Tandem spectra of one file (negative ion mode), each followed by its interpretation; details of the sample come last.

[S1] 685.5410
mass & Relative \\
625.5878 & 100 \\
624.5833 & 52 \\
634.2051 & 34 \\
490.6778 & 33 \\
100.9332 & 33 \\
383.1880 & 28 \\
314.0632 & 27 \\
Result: Likely inorganic or metal-containing ion. (p = 0.65) The spectrum may be mixed. Eluted at 17.3 min. Energy setting: 30.

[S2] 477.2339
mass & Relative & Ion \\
59.0138 & 100 & C2H3O2- \\
97.0657 & 54 & C6H9O- \\
113.0611 & 38 & C6H9O2- \\
163.8850 & 35 &  \\
145.0184 & 34 &  \\
206.2637 & 33 &  \\
250.9112 & 31 &  \\
Result: Ion formula probably C22H37O11-. (p = 0.62). Eluted at 17.3 min. Energy setting: 30.

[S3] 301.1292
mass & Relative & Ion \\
59.0139 & 100 & C2H3O2- \\
163.8949 & 29 &  \\
258.2252 & 25 &  \\
87.0090 & 24 & C3H3O3- \\
Result: Ion formula probably C14H21O7-. (p = 0.78) The spectrum may be mixed. Eluted at 17.3 min. Energy setting: 30.

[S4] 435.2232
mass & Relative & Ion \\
59.0138 & 100 & C2H3O2- \\
113.0614 & 47 & C6H9O2- \\
175.1165 & 43 &  \\
329.9328 & 41 &  \\
91.8916 & 40 &  \\
Result: Ion formula probably C20H35O10-. (p = 0.56). Eluted at 17.4 min. Energy setting: 30.

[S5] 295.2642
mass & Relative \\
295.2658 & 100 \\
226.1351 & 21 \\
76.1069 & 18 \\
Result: Ion formula C19H35O2-; adduct and structure open. May be an in-source fragment. The spectrum may be mixed. Eluted at 17.4 min. Energy setting: 30.

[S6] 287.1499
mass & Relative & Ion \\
59.0138 & 100 & C2H3O2- \\
227.9723 & 15 &  \\
203.9736 & 11 &  \\
185.9629 & 8 &  \\
228.9814 & 4 &  \\
269.2122 & 3 &  \\
97.0659 & 3 &  \\
87.0087 & 2 &  \\
Result: Ion formula probably C14H23O6-. (p = 0.57) The spectrum may be mixed. Eluted at 17.4 min. Energy setting: 30.

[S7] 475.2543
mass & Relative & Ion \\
59.0138 & 100 & C2H3O2- \\
330.9416 & 39 &  \\
51.9616 & 30 &  \\
100.9784 & 29 &  \\
Result: Ion formula probably C23H39O10-. This scan alone may not settle the call. (p = 0.69) The spectrum may be mixed. Eluted at 17.4 min. Energy setting: 30.

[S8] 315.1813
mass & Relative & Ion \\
59.0138 & 100 & C2H3O2- \\
87.0088 & 32 & C3H3O3- \\
145.1494 & 23 &  \\
133.1313 & 21 &  \\
Result: Ion formula probably C16H27O6-. (p = 0.89) The spectrum may be mixed. Eluted at 17.4 min. Energy setting: 30.

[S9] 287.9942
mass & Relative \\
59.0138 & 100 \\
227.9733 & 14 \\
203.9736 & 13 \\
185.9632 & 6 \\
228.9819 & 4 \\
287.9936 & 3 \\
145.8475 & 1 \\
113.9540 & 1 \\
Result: Formula candidates: C8H8N3O5P2- (score 0.67, explains 95%); C6H11NO8PS- (score 0.24, explains 91%). The first would be C8H9N3O5P2 as [M-H]-. Assuming C8H8N3O5P2-: fragment formulas: 227.9733 C6H4N3O3P2-, 203.9736 C4H4N3O3P2-, 59.0138 C2H3O2-. Neutral losses: C2H4O2 to 227.9733. Eluted at 17.4 min. Energy setting: 30.

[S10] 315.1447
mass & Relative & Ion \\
59.0138 & 100 & C2H3O2- \\
315.1430 & 43 & C15H23O7- (precursor) \\
87.0089 & 39 & C3H3O3- \\
151.0493 & 20 &  \\
255.2322 & 19 &  \\
76.8950 & 18 &  \\
Result: Ion formula probably C15H23O7-. (p = 0.54). Eluted at 17.4 min. Energy setting: 30.

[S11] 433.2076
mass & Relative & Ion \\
59.0137 & 100 & C2H3O2- \\
244.9767 & 50 &  \\
87.0086 & 26 & C3H3O3- \\
97.0656 & 23 & C6H9O- \\
170.0259 & 19 &  \\
91.9966 & 19 &  \\
Result: Ion formula probably C20H33O10-. This scan alone may not settle the call. (p = 0.88) The spectrum may be mixed. Eluted at 17.4 min. Energy setting: 30.

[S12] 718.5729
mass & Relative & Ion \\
269.2479 & 100 & C17H33O2- \\
255.2339 & 41 & C16H31O2- \\
718.5779 & 24 & C40H81NO7P- (precursor) \\
466.3287 & 12 &  \\
451.6758 & 9 &  \\
333.7347 & 8 &  \\
295.1812 & 8 &  \\
349.1255 & 8 &  \\
76.0916 & 7 &  \\
182.0422 & 7 &  \\
214.1801 & 7 &  \\
313.9014 & 7 &  \\
Result: Tentatively the lipid PE O-35:0 (C40H82NO7P, [M-H]-). This scan alone may not settle the call. (p = 0.66) The spectrum may be mixed. Eluted at 17.4 min. Energy setting: 30.

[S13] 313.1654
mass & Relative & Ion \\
59.0139 & 100 & C2H3O2- \\
91.0219 & 64 &  \\
313.1655 & 44 & C16H25O6- (precursor) \\
87.0089 & 34 & C3H3O3- \\
278.2153 & 28 &  \\
267.1762 & 28 &  \\
Result: Ion formula probably C16H25O6-. This scan alone may not settle the call. (p = 0.77) The spectrum may be mixed. Eluted at 17.4 min. Energy setting: 30.

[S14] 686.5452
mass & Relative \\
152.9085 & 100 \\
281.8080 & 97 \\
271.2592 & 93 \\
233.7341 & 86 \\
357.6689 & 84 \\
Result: Likely inorganic or metal-containing ion. (p = 0.65) The spectrum may be mixed. Eluted at 17.4 min. Energy setting: 30.

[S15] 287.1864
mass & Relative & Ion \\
59.0138 & 100 & C2H3O2- \\
227.9730 & 16 &  \\
203.9727 & 11 &  \\
228.9810 & 5 &  \\
185.9632 & 5 &  \\
57.0346 & 2 &  \\
87.0091 & 2 &  \\
211.9922 & 2 &  \\
55.9348 & 2 &  \\
91.1170 & 2 &  \\
50.0377 & 2 &  \\
Result: Ion formula probably C15H27O5-. Another ion of the same compound would help confirm this. (p = 0.76) The spectrum may be mixed. Eluted at 17.4 min. Energy setting: 30.

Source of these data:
Instrument: Thermo Orbitrap ID-X Tribrid
Sample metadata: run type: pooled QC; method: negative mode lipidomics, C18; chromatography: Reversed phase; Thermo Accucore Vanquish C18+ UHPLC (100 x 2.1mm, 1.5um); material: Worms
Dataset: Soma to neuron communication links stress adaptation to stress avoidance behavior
